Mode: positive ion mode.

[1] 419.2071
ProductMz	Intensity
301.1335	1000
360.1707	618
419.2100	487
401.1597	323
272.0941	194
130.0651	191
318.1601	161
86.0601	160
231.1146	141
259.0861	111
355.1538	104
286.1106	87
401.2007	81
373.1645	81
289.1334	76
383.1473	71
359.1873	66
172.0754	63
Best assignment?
Likely metal adduct ion. RT 5.6 min.

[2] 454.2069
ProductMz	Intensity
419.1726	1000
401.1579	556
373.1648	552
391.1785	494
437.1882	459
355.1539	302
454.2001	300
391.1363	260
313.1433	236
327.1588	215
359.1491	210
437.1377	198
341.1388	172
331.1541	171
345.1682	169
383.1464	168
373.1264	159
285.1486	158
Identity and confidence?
Ion C22H32NO9+, likely [M+NH4]+ of C22H28O9; structure open. RT 5.6 min.

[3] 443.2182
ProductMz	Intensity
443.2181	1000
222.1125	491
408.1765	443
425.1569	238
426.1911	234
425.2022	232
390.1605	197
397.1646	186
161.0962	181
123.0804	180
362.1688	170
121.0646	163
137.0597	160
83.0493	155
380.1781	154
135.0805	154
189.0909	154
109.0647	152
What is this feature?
The ion at 222.1125 would be the monomer if this is a proton-bound dimer. Mass differences fit NH3 to 426.1911. Small ions: 137.0597 C8H9O2+, 135.0805 C9H11O+, 123.0804 C8H11O+, 121.0646 C8H9O+, 109.0647 C7H9O+, 83.0493 C5H7O+. RT 5.6 min.

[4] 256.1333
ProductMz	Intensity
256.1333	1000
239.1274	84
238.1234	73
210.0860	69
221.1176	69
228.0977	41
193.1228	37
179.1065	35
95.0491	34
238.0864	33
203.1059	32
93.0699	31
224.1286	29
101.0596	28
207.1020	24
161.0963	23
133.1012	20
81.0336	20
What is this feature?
Best ion formula, uncertain: C16H18NO2+. A better scan would help confirm this. RT 5.6 min.

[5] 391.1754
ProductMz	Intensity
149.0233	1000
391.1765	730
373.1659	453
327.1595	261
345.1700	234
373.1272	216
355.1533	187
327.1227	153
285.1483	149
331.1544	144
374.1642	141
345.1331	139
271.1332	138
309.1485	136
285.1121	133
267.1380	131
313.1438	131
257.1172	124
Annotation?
Ion C21H27O7+, likely [M+H]+ of C21H26O7; structure open. RT 5.6 min.
Annotated peaks: 391.1765: precursor; 355.1533: C21H23O5+ (loss of 2 H2O); 345.1700: C20H25O5+ (loss of CH2O2); 345.1331: C19H21O6+ (loss of C2H6O); 331.1544: C19H23O5+ (loss of C2H4O2); 327.1595: C20H23O4+ (loss of CH2O2 + H2O); 327.1227: C19H19O5+ (loss of C2H8O2); 313.1438: C19H21O4+ (loss of C2H6O3); 309.1485: C20H21O3+ (loss of CH6O4); 285.1483: C18H21O3+; 285.1121: C17H17O4+; 271.1332: C17H19O3+; 267.1380: C18H19O2+; 257.1172: C16H17O3+; 149.0233: C8H5O3+
Structure candidates for C21H26O7 [M+H]+, most likely first: Salvinorin B, COC(=O)C1CC(O)C(=O)C2C1(C)CCC1C(=O)OC(c3ccoc3)CC12C (24%); C=C1CC23CC1(O)CCC2C12C=COC(O1)C(C)(C(=O)OC)C2C3C(=O)OC (10%); CCOC(=O)C1CC(O)CC2C1C1CC3(OC(c4ccoc4)CC23C)C(=O)O1 (6%); other (60%)

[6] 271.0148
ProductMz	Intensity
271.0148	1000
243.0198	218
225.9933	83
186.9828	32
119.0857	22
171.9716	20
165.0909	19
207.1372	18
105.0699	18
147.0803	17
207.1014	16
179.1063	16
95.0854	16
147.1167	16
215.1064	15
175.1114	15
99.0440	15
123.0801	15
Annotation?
Mass differences fit CO to 243.0198, CH3NO to 225.9933. Formula candidates: C10H9Cl2N4O+, score 0.09. RT 5.7 min.

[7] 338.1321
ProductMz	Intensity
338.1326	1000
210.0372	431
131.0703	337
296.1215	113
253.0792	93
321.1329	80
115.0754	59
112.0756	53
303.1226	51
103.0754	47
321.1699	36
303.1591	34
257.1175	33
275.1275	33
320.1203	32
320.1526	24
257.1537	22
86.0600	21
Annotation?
Ion C19H20N3OS+, likely [M+H]+ of C19H19N3OS; structure open. Likely class: Benzothiazepines. RT 5.7 min.
Annotated peaks: 338.1326: precursor; 296.1215: C17H18N3S+ (loss of C2H2O); 253.0792: C15H13N2S+ (loss of C4H7NO); 210.0372: C13H8NS+; 112.0756: C6H10NO+; 86.0600: C4H8NO+
Structure candidates for C19H19N3OS [M+H]+, most likely first: CC(=O)N1CCN(C2=Nc3ccccc3Sc3ccccc32)CC1 (47%); other (53%)

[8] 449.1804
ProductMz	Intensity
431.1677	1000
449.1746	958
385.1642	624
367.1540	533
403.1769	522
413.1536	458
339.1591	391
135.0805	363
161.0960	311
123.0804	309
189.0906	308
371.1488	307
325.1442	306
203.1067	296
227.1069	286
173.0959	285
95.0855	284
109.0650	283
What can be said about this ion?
Mass differences fit CH2O2 + H2O to 385.1642. Small ions: 135.0805 C9H11O+, 123.0804 C8H11O+, 109.0650 C7H9O+, 95.0855 C7H11+. RT 5.7 min.

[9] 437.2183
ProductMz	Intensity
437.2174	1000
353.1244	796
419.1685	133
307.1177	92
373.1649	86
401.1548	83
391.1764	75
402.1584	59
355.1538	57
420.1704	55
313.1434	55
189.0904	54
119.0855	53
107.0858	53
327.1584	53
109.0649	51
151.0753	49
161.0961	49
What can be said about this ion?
Small ions: 119.0855 C9H11+, 109.0649 C7H9O+, 107.0858 C8H11+. Formula candidates: C24H29N4O4+, score 0.19. RT 5.7 min.

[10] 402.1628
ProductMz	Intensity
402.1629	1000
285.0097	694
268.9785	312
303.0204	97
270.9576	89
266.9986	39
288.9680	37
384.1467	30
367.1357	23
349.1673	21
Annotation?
Likely siloxane background ion. RT 5.8 min.

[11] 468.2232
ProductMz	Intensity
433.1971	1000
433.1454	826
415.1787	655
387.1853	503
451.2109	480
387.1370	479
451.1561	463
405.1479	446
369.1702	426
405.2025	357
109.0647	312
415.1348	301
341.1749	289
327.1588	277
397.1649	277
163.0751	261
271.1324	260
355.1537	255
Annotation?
Ion C23H34NO9+, likely [M+NH4]+ of C23H30O9; structure open. RT 5.8 min.

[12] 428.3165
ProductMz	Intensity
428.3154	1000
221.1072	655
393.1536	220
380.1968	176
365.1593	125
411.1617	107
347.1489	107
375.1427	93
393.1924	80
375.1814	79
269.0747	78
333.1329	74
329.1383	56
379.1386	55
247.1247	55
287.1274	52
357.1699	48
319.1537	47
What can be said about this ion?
No annotation. RT 5.8 min.

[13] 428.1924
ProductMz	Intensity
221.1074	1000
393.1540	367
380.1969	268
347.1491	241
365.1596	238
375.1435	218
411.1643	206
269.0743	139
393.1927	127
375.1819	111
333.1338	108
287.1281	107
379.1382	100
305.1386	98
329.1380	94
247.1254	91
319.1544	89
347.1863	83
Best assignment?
Ion C20H30NO9+, likely [M+NH4]+ of C20H26O9; structure open. RT 5.8 min.
Annotated peaks: 411.1643: C20H27O9+ (loss of NH3); 393.1540: C20H25O8+ (loss of H2O + NH3); 379.1382: C19H23O8+ (loss of CH7NO); 375.1435: C20H23O7+ (loss of 2 H2O + NH3); 365.1596: C19H25O7+ (loss of CH5NO2); 347.1491: C19H23O6+ (loss of CH7NO3); 333.1338: C18H21O6+ (loss of C2H9NO3); 329.1380: C19H21O5+ (loss of CH9NO4); 319.1544: C18H23O5+; 305.1386: C17H21O5+; 287.1281: C17H19O4+

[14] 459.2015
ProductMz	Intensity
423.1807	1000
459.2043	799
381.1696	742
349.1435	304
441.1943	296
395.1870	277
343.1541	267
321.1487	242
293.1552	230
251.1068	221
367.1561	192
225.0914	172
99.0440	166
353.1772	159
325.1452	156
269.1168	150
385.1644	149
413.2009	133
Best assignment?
Mass differences fit 2 H2O to 423.1807. Small ions: 99.0440 C5H7O2+. RT 5.9 min.

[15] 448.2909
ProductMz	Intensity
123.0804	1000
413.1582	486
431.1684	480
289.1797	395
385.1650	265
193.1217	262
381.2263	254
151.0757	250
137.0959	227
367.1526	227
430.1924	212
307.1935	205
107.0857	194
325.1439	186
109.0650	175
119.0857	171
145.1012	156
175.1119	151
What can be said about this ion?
Small ions: 151.0757 C9H11O2+, 145.1012 C11H13+, 137.0959 C9H13O+, 123.0804 C8H11O+, 119.0857 C9H11+, 109.0650 C7H9O+, 107.0857 C8H11+. RT 5.9 min.

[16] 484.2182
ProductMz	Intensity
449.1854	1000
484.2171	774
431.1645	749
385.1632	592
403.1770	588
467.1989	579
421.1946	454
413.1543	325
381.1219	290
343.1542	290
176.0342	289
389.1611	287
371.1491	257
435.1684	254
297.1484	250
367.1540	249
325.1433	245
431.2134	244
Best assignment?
The ion is C23H34NO10+. RT 5.9 min.
Annotated peaks: 484.2171: precursor; 421.1946: C18H31NO10+•; 385.1632: C22H25O6+ (loss of CH9NO4); 371.1491: C21H23O6+; 367.1540: C22H23O5+; 343.1542: C20H23O5+; 325.1433: C20H21O4+; 176.0342: C9H6NO3+

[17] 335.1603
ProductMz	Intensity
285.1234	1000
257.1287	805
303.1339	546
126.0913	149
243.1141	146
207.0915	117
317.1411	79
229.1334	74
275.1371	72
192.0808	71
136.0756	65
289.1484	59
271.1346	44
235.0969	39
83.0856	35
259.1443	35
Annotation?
Ion C17H23N2O5+, likely [M+H]+ of C17H22N2O5; structure open. RT 5.9 min.
Annotated peaks: 303.1339: C16H19N2O4+ (loss of CH4O); 285.1234: C16H17N2O3+ (loss of CH6O2); 257.1287: C15H17N2O2+ (loss of C2H6O3); 229.1334: C14H17N2O+; 207.0915: C14H11N2+; 192.0808: C14H10N+; 136.0756: C8H10NO+; 126.0913: C7H12NO+

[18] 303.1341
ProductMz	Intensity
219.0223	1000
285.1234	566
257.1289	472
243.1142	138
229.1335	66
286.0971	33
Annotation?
Ion C16H19N2O4+, likely [M+H]+ of C16H18N2O4; structure open. RT 5.9 min.

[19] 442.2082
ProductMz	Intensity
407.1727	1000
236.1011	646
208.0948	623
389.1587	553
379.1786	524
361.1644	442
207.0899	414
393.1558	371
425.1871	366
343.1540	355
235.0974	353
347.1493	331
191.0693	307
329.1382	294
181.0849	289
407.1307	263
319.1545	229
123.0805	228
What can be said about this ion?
The ion is C21H32NO9+. A better scan would help confirm this. RT 6.0 min.
Annotated peaks: 389.1587: C21H25O7+ (loss of 2 H2O + NH3); 361.1644: C20H25O6+ (loss of CH7NO3); 347.1493: C19H23O6+ (loss of C2H9NO3); 343.1540: C20H23O5+ (loss of CH9NO4); 329.1382: C19H21O5+; 319.1545: C18H23O5+; 235.0974: C13H15O4+; 207.0899: C11H13NO3+•; 191.0693: C11H11O3+; 123.0805: C8H11O+

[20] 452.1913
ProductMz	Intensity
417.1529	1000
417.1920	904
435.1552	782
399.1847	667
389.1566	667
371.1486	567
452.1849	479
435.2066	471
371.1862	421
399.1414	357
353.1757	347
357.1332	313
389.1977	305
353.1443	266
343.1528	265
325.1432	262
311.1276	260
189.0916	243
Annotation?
Mass differences fit H2O + NH3 to 417.1529. RT 6.0 min.

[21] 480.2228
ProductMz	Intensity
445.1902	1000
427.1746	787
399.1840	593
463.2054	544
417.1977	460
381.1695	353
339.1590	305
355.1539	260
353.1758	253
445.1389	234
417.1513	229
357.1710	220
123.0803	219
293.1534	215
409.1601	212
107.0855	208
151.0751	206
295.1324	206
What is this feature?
Ion C24H34NO9+, likely [M+NH4]+ of C24H30O9; structure open. RT 6.0 min.
Annotated peaks: 427.1746: C24H27O7+ (loss of 2 H2O + NH3); 381.1695: C23H25O5+ (loss of CH9NO4); 355.1539: C21H23O5+; 353.1758: C22H25O4+; 339.1590: C21H23O4+; 151.0751: C9H11O2+; 123.0803: C8H11O+; 107.0855: C8H11+

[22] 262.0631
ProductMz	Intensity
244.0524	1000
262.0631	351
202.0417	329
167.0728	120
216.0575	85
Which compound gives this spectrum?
[M+H]+ of C14H12ClNO2, probably 3-(4-chlorophenyl)-3-pyridin-2-ylpropanoic acid, O=C(O)CC(c1ccc(Cl)cc1)c1ccccn1. Likely class: Phenylpropanoic acids. RT 6.0 min.
Annotated peaks: 262.0631: precursor; 244.0524: C14H11ClNO+ (loss of H2O); 216.0575: C13H11ClN+ (loss of CH2O2); 202.0417: C12H9ClN+ from *C(c1ccc(Cl)cc1)c1ccccn1; 167.0728: C12H9N+•
Structure candidates for C14H12ClNO2 [M+H]+, most likely first: 3-(4-chlorophenyl)-3-pyridin-2-ylpropanoic acid, O=C(O)CC(c1ccc(Cl)cc1)c1ccccn1 (79%); other (21%)

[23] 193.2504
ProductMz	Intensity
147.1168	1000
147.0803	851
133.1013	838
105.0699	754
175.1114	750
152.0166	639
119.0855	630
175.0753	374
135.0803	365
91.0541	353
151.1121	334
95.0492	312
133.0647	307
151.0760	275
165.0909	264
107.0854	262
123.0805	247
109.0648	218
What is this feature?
No annotation. RT 6.1 min.

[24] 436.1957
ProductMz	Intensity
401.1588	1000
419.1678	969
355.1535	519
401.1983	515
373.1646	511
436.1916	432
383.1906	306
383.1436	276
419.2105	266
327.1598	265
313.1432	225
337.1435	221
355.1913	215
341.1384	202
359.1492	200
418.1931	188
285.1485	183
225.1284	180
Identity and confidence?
Best ion formula, uncertain: C22H30NO8+. This ion alone may not settle the call. RT 6.1 min.
Annotated peaks: 436.1916: precursor; 401.1588: C22H25O7+ (loss of H2O + NH3); 373.1646: C21H25O6+ (loss of CH5NO2); 359.1492: C20H23O6+ (loss of C2H7NO2); 355.1535: C21H23O5+ (loss of CH7NO3); 341.1384: C20H21O5+ (loss of C2H9NO3); 337.1435: C21H21O4+ (loss of CH9NO4); 327.1598: C20H23O4+; 313.1432: C19H21O4+; 285.1485: C18H21O3+; 225.1284: C16H17O+

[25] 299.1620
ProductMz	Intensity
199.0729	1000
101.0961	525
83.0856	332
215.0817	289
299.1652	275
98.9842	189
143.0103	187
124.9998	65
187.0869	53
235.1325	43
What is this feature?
[M+H]+ of C12H27O6P; best candidate, uncertain: Bis(2-butoxyethyl) hydrogen phosphate, CCCCOCCOP(=O)(O)OCCOCCCC. Likely class: Organic phosphoric acids and derivatives. RT 6.1 min.
Annotated peaks: 299.1652: precursor; 199.0729: C6H16O5P+; 143.0103: C2H8O5P+; 124.9998: C2H6O4P+; 101.0961: C6H13O+; 98.9842: H4O4P+; 83.0856: C6H11+
Structure candidates for C12H27O6P [M+H]+, most likely first: Bis(2-butoxyethyl) hydrogen phosphate, CCCCOCCOP(=O)(O)OCCOCCCC (60%); other (40%)

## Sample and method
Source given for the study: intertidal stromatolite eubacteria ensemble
MS platform: Q Exactive
Study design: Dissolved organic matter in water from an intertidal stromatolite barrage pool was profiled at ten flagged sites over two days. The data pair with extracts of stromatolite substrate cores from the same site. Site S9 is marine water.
Sample metadata: method: C18 reverse phase, positive ESI, Q Exactive; material: pool water (dissolved organic matter); setting: stromatolite barrage pool; site: S1; extract: methanol (100%)
Dataset: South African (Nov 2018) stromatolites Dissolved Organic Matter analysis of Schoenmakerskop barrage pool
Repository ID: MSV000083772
